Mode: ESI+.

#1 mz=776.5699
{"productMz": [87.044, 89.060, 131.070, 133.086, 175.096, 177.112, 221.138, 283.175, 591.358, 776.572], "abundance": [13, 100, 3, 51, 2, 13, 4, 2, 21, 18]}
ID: Tentative composition C38H82NO14+. Class: Organooxygen compounds. (p = 0.50). RT = 1.2 min.
Peaks:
776.572 C38H82NO14+ (precursor)
591.358 C26H55O14+
177.112 C8H17O4+
133.086 C6H13O3+
89.060 C4H9O2+
87.044 C4H7O2+
Candidates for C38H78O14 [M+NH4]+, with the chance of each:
0.42 CCCCCCCCCCCCOCCOCCOCCOCCOCCOCCOCCOCCOCCOCCOCCOCCOCCO
0.58 none of these

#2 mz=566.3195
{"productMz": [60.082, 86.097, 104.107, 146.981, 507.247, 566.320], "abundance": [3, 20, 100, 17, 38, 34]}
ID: A weak lead: LPC 20:4, C28H50NO7P, [M+Na]+. (p = 0.54). RT = 1.2 min.
Peaks:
566.320 C28H50NNaO7P+ (precursor)
507.247 C25H41NaO7P+
146.981 C2H5NaO4P+
104.107 C5H14NO+
86.097 C5H12N+

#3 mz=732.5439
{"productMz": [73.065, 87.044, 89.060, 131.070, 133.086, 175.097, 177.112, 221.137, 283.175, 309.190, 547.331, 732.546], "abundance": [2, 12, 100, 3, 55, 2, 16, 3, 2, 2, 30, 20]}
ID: Tentatively CCCCCCCCCCCCOCCOCCOCCOCCOCCOCCOCCOCCOCCOCCOCCOCCO or a related isomer (C36H74O13, [M+NH4]+). Class: Organooxygen compounds. (p = 0.57). RT = 1.2 min.
Peaks:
732.546 C36H78NO13+ (precursor)
547.331 C24H51O13+
177.112 C8H17O4+
133.086 C6H13O3+
89.060 C4H9O2+
87.044 C4H7O2+
Candidates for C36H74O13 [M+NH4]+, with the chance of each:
0.57 CCCCCCCCCCCCOCCOCCOCCOCCOCCOCCOCCOCCOCCOCCOCCOCCO
0.03 CCCCCCCCCCCCC(O)COCCOCCOCCOCCOCCOCCOCCOCCOCCOCCOCCO
0.40 none of these

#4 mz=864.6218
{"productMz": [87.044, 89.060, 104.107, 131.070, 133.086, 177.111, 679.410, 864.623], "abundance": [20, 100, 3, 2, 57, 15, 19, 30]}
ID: Tentatively CCCCCCCCCCCCOCCOCCOCCOCCOCCOCCOCCOCCOCCOCCOCCOCCOCCOCCOCCO or a related isomer (C42H86O16, [M+NH4]+). (p = 0.52). RT = 1.2 min.
Peaks:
864.623 C42H90NO16+ (precursor)
679.410 C30H63O16+
177.111 C8H17O4+
133.086 C6H13O3+
89.060 C4H9O2+
87.044 C4H7O2+
Candidates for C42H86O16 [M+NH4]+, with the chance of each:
0.52 CCCCCCCCCCCCOCCOCCOCCOCCOCCOCCOCCOCCOCCOCCOCCOCCOCCOCCOCCO
0.48 none of these

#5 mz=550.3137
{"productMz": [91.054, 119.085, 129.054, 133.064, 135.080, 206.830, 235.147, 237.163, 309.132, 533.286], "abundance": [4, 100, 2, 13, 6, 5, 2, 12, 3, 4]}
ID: Ranked ion formulas (unconfirmed): C26H49NO9P+ (86% of fragment height). Assuming C26H49NO9P+: fragment formulas: 237.163 C18H21+, 135.080 C9H11O+, 133.064 C9H9O+, 119.085 C9H11+. RT = 1.2 min

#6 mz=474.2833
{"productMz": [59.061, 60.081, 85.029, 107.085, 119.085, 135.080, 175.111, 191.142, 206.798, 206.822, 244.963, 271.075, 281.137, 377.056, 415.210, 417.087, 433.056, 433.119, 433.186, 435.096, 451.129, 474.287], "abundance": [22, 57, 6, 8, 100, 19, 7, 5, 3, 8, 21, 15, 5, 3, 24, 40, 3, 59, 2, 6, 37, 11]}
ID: By mass alone: 119.085 C9H11+, 107.085 C8H11+, 85.029 C4H5O2+, 60.081 C3H10N+, 59.061 C2H7N2+. RT = 1.1 min

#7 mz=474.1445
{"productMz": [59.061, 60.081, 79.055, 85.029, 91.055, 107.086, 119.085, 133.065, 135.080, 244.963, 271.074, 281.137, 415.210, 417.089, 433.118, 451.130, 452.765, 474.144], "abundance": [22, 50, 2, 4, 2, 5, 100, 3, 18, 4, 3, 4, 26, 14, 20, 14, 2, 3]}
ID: Ranked ion formulas (unconfirmed): C24H25N3NaO4S+ (81% of fragment height). By mass alone: 119.085 C9H11+, 60.081 C3H10N+, 59.061 C2H7N2+. RT = 1.2 min

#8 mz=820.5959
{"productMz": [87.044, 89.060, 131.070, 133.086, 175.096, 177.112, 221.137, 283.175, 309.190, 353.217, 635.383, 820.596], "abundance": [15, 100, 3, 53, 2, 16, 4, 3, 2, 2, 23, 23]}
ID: Tentative composition C40H86NO15+. This spectrum alone may not be enough to confirm it. (p = 0.60). RT = 1.2 min.
Peaks:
820.596 C40H86NO15+ (precursor)
635.383 C28H59O15+
177.112 C8H17O4+
133.086 C6H13O3+
89.060 C4H9O2+
87.044 C4H7O2+
Candidates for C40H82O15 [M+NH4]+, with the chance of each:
0.30 CCCCCCCCCCCCOCCOCCOCCOCCOCCOCCOCCOCCOCCOCCOCCOCCOCCOCCO
0.70 none of these

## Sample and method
Sample origin: Homo sapiens
Mass spectrometer: Q-Exactive HF
Time: after training
Treatment: after mindfulness training
Data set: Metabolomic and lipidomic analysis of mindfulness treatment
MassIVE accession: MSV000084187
